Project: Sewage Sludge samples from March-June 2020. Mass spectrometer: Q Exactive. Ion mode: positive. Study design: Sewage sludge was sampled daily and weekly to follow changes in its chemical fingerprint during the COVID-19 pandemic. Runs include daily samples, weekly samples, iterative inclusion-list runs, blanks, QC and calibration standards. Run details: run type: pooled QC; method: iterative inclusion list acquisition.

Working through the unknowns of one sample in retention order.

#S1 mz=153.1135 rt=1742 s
  m/z: 69.071 Int.: 19 (C5H9+ loss of C2H4N4)
  m/z: 84.082 Int.: 7 (C5H10N+ loss of C2H3N3)
  m/z: 93.070 Int.: 12
  m/z: 107.086 Int.: 11
  m/z: 110.072 Int.: 7 (C5H8N3+ loss of C2H5N)
  m/z: 111.044 Int.: 7
  m/z: 111.080 Int.: 11
  m/z: 111.092 Int.: 11 (C6H11N2+ loss of CH2N2)
  m/z: 112.087 Int.: 21 (C5H10N3+ loss of C2H3N)
  m/z: 125.060 Int.: 11
  m/z: 126.103 Int.: 8 (C6H12N3+ loss of HCN)
  m/z: 135.117 Int.: 28
  m/z: 136.087 Int.: 13 (C7H10N3+ loss of NH3)
  m/z: 153.114 Int.: 100 (C7H13N4+ precursor)
Interpretation: The ion is C7H13N4+. Confidence 0.95.

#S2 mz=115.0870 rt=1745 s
  m/z: 55.055 Int.: 11 (C4H7+ loss of CH4N2O)
  m/z: 55.935 Int.: 16
  m/z: 56.050 Int.: 8 (C3H6N+ loss of C2H5NO)
  m/z: 69.071 Int.: 12
  m/z: 70.066 Int.: 43 (C4H8N+ loss of CH3NO)
  m/z: 72.082 Int.: 100 (C4H10N+ loss of HNCO)
  m/z: 73.077 Int.: 7 (C3H9N2+ loss of C2H2O)
  m/z: 73.085 Int.: 5
  m/z: 74.061 Int.: 6 (C3H8NO+ loss of C2H3N)
  m/z: 92.000 Int.: 9
  m/z: 97.077 Int.: 9 (C5H9N2+ loss of H2O)
  m/z: 98.061 Int.: 13 (C5H8NO+ loss of NH3)
  m/z: 98.097 Int.: 12
  m/z: 115.087 Int.: 25 (C5H11N2O+ precursor)
Interpretation: Ion C5H11N2O+, likely [M+H]+ of C5H10N2O; structure open. Confidence 0.83.

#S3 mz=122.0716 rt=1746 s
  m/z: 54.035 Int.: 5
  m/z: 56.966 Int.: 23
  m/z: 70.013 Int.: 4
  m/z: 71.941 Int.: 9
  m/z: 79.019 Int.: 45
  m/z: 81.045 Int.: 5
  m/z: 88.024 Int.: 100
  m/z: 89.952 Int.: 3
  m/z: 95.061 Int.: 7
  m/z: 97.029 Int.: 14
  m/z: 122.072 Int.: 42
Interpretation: Tentative composition C6H8N3+. This spectrum alone may not be enough to confirm it.

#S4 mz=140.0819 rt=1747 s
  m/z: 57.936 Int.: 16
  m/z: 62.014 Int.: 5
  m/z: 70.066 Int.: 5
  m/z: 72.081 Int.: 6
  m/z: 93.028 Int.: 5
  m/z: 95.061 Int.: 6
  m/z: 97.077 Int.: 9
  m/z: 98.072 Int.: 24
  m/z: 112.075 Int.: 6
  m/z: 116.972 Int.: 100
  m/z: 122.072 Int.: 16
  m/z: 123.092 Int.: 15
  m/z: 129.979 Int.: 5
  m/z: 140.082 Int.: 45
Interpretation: Ion C6H10N3O+, likely [M+H]+ of C6H9N3O; structure open. Some main peaks are unassigned, so the spectrum may be mixed.

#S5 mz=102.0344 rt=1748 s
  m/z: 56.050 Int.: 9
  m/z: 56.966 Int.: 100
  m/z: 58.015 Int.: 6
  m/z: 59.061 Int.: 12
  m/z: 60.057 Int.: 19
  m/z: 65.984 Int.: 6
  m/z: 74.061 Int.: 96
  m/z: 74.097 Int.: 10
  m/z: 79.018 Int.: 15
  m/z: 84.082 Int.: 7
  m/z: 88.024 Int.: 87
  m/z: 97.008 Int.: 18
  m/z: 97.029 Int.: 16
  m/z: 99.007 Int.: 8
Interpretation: Formula: undetermined. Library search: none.

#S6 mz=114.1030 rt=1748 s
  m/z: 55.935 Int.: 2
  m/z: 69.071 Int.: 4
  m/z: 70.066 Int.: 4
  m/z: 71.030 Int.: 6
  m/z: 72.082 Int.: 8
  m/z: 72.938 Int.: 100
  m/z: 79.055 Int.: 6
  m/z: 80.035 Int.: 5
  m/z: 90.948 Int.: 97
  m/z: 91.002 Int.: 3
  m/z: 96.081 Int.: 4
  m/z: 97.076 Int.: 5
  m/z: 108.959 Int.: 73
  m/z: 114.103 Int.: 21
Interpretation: Tentative composition C5H12N3+. Some main peaks are unassigned, so the spectrum may be mixed.

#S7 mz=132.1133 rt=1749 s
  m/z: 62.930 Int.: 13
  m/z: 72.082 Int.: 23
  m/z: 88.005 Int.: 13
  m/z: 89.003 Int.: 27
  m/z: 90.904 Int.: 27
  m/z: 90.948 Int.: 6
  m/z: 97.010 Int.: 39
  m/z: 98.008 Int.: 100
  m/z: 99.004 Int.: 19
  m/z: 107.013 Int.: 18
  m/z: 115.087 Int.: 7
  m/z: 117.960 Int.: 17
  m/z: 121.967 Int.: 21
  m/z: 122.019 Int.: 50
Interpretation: Tentative composition C5H14N3O+. This ion alone may not settle the call. Some main peaks are unassigned, so the spectrum may be mixed.

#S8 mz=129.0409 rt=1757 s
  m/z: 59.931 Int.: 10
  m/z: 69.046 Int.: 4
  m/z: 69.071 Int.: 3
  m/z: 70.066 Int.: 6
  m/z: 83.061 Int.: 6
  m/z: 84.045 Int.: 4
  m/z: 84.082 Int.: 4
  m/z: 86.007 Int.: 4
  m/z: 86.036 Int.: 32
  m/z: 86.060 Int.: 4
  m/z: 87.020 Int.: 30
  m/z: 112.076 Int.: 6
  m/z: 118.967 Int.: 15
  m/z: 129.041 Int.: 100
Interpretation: Tentatively Terbuthylazine-TP MT24 (LM1), Nc1nc(O)nc(O)n1 or a related isomer (C3H4N4O2, [M+H]+).
